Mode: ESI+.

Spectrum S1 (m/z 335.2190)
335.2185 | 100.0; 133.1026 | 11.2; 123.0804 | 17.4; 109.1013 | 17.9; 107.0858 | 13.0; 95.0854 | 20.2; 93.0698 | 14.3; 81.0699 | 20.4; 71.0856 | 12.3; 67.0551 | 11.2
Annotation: By mass alone: 109.1013 C8H13+, 107.0858 C8H11+, 95.0854 C7H11+, 93.0698 C7H9+, 81.0699 C6H9+, 71.0856 C5H11+, 67.0551 C5H7+. No confident formula. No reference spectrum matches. tR 303 s.

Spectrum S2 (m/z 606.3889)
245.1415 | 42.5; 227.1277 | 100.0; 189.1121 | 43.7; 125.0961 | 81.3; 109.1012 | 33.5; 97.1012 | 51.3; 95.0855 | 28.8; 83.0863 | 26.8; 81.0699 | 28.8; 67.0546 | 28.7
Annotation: By mass alone: 109.1012 C8H13+, 97.1012 C7H13+, 95.0855 C7H11+, 83.0863 C6H11+, 81.0699 C6H9+, 67.0546 C5H7+. No confident formula. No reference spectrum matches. tR 305 s.

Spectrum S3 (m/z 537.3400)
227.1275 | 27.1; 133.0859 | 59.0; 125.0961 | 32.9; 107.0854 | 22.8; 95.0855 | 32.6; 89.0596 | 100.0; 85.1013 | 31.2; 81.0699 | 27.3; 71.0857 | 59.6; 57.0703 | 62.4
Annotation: Ion formula probably C30H49O8+. A better scan would help confirm this. tR 320 s.
Peak assignments: 57.0703 C4H9+; 71.0857 C5H11+; 81.0699 C6H9+; 85.1013 C6H13+; 95.0855 C7H11+; 107.0854 C8H11+; 227.1275 C12H19O4+

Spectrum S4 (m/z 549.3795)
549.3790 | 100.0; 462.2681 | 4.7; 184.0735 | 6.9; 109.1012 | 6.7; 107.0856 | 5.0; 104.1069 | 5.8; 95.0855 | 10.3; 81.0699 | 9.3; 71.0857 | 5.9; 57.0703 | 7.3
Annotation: By mass alone: 109.1012 C8H13+, 107.0856 C8H11+, 104.1069 C5H14NO+, 95.0855 C7H11+, 81.0699 C6H9+, 71.0857 C5H11+, 57.0703 C4H9+. No confident formula. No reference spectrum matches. tR 330 s.

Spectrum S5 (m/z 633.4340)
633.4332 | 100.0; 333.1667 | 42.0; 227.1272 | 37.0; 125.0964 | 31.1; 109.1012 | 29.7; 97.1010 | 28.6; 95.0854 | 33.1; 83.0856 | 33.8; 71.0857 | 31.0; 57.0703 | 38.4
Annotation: Ion formula probably C35H62NaO8+. This ion alone may not settle the call. tR 338 s.
Peak assignments: 57.0703 C4H9+; 71.0857 C5H11+; 83.0856 C6H11+; 95.0854 C7H11+; 97.1010 C7H13+; 109.1012 C8H13+; 227.1272 C12H19O4+; 333.1667 C17H26NaO5+; 633.4332 C35H62NaO8+ (precursor)

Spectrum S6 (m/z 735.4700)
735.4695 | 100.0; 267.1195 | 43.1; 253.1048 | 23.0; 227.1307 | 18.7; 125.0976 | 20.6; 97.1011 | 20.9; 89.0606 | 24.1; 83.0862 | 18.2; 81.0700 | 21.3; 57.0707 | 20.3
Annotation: By mass alone: 97.1011 C7H13+, 89.0606 C4H9O2+, 83.0862 C6H11+, 81.0700 C6H9+, 57.0707 C4H9+. No confident formula. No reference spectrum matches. tR 344 s.

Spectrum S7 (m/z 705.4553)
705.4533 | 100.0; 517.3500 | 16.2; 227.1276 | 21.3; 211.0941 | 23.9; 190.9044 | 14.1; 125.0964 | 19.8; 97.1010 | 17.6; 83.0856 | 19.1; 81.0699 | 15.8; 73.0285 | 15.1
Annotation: Ion formula probably C38H66NaO10+. tR 345 s.
Peak assignments: 73.0285 C3H5O2+; 81.0699 C6H9+; 83.0856 C6H11+; 97.1010 C7H13+; 211.0941 C9H16NaO4+; 227.1276 C12H19O4+; 705.4533 C38H66NaO10+ (precursor)

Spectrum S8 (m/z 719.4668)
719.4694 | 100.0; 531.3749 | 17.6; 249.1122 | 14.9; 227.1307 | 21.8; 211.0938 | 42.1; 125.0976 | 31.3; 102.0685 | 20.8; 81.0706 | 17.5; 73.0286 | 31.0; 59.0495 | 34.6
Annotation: Ion formula probably C39H68NaO10+. tR 349 s.
Peak assignments: 59.0495 C3H7O+; 73.0286 C3H5O2+; 81.0706 C6H9+; 211.0938 C9H16NaO4+; 249.1122 C14H17O4+; 719.4694 C39H68NaO10+ (precursor)

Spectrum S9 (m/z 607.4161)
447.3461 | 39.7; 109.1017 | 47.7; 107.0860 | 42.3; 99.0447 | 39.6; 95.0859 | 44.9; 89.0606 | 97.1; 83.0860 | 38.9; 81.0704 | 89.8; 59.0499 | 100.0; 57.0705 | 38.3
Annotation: By mass alone: 109.1017 C8H13+, 107.0860 C8H11+, 99.0447 C5H7O2+, 95.0859 C7H11+, 89.0606 C4H9O2+, 83.0860 C6H11+, 81.0704 C6H9+, 59.0499 C3H7O+, 57.0705 C4H9+. No confident formula. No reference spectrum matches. tR 349 s.

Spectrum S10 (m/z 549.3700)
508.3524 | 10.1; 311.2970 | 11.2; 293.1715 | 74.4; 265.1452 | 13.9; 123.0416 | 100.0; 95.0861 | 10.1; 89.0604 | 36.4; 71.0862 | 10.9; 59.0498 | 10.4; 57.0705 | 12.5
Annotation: By mass alone: 95.0861 C7H11+, 89.0604 C4H9O2+, 71.0862 C5H11+, 59.0498 C3H7O+, 57.0705 C4H9+. No confident formula. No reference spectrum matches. tR 355 s.

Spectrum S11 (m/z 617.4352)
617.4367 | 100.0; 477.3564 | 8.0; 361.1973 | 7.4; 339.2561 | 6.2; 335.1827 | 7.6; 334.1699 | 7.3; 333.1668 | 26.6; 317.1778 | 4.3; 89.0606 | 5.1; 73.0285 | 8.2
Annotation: C35H62NaO7+; most likely C35H62O7 as [M+Na]+. No structure assigned. This ion alone may not settle the call. tR 358 s.
Peak assignments: 73.0285 C3H5O2+; 333.1668 C17H26NaO5+; 335.1827 C17H28NaO5+; 361.1973 C19H30NaO5+; 617.4367 C35H62NaO7+ (precursor)

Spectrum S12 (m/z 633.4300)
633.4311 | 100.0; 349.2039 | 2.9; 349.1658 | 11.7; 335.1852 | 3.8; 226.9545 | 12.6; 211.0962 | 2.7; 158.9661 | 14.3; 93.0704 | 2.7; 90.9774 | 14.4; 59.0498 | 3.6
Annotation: Ion formula probably C35H62NaO8+. This ion alone may not settle the call. tR 362 s.

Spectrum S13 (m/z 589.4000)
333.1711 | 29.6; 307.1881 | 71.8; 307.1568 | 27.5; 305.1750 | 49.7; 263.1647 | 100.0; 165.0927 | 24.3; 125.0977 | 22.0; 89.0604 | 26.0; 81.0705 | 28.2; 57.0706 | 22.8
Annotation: By mass alone: 89.0604 C4H9O2+, 81.0705 C6H9+, 57.0706 C4H9+. No confident formula. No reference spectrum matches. tR 363 s.

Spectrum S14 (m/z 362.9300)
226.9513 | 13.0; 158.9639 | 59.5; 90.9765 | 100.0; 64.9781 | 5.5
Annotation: Probably not a sample metabolite as such: salt cluster ion, C2H9O10SNa6+. tR 363 s.

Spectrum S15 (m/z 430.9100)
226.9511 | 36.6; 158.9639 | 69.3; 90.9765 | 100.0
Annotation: Reads as inorganic or metal-containing ion. tR 363 s.

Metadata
Source: Homo sapiens
MS platform: Q Exactive
Preparation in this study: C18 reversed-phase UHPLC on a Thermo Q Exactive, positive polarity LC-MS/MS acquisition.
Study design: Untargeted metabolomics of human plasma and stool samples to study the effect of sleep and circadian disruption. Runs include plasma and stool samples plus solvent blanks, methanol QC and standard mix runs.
This injection: material: feces; method: C18 RP-UHPLC, positive mode, Q Exactive
Study: ONR HumanStudy
